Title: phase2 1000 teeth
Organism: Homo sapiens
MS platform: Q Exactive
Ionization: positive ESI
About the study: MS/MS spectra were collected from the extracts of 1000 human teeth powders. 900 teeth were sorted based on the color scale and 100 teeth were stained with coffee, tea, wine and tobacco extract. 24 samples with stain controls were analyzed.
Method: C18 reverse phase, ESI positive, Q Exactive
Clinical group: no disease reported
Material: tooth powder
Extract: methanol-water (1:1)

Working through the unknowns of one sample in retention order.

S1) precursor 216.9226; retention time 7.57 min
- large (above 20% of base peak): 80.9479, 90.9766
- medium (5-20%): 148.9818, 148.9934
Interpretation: Likely salt cluster ion: C2H2O4ClNa4+.

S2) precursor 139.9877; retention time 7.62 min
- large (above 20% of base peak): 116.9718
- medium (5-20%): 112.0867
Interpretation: Likely inorganic or metal-containing ion. A better scan would help confirm this.

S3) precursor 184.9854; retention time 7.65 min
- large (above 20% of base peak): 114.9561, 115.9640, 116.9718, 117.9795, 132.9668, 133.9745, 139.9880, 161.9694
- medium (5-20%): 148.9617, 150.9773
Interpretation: Likely inorganic or metal-containing ion.

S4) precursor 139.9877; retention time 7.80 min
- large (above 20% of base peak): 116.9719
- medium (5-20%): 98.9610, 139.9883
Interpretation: Likely inorganic or metal-containing ion. A better scan would help confirm this.

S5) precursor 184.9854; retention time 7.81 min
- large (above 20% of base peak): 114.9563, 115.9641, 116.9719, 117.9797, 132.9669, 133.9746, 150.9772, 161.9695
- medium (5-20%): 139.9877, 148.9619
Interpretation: Likely inorganic or metal-containing ion.

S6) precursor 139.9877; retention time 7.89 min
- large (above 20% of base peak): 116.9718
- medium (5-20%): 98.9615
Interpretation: Likely inorganic or metal-containing ion. A better scan would help confirm this.

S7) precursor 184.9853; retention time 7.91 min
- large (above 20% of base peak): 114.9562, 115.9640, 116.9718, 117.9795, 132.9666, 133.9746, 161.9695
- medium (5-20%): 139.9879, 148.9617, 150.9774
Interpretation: Likely inorganic or metal-containing ion.

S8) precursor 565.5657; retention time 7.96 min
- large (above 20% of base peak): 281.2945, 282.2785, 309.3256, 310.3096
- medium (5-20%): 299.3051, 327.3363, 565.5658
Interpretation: Likely N-[2-(hexadecanoylamino)ethyl]octadecanamide, CCCCCCCCCCCCCCCCCC(=O)NCCNC(=O)CCCCCCCCCCCCCCC or a close isomer (C36H72N2O2, [M+H]+). Class: Fatty Acyls.
Possible structures for C36H72N2O2 [M+H]+ (probability): N-[2-(hexadecanoylamino)ethyl]octadecanamide, CCCCCCCCCCCCCCCCCC(=O)NCCNC(=O)CCCCCCCCCCCCCCC 73%; not listed 27%
Assigned peaks: 281.2945 C18H37N2+; 282.2785 C18H36NO+; 299.3051 C18H39N2O+; 309.3256 C20H41N2+; 310.3096 C20H40NO+; 327.3363 C20H43N2O+; 565.5658 precursor

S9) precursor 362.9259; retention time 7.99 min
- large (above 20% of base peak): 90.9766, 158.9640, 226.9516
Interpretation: Likely inorganic or metal-containing ion.

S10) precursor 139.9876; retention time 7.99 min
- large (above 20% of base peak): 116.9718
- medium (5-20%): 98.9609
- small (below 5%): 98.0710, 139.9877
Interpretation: Likely inorganic or metal-containing ion. A better scan would help confirm this.

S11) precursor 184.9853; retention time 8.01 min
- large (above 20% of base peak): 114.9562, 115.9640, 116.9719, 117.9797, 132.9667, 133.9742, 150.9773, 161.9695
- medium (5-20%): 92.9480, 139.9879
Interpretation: Likely inorganic or metal-containing ion.

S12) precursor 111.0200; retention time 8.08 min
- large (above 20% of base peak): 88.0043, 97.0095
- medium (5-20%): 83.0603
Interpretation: Ion formula probably C2H8O3P+. A better scan would help confirm this. Some main peaks are unassigned, so the spectrum may be mixed.

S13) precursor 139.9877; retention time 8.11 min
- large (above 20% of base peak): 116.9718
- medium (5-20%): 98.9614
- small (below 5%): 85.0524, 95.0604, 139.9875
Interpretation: Likely inorganic or metal-containing ion. A better scan would help confirm this.

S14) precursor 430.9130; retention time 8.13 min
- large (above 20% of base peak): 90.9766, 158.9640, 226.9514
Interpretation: Likely salt cluster ion: C6H6O12Na7+.

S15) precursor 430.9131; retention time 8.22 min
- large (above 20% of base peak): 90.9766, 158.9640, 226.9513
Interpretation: Likely salt cluster ion: C6H6O12Na7+.
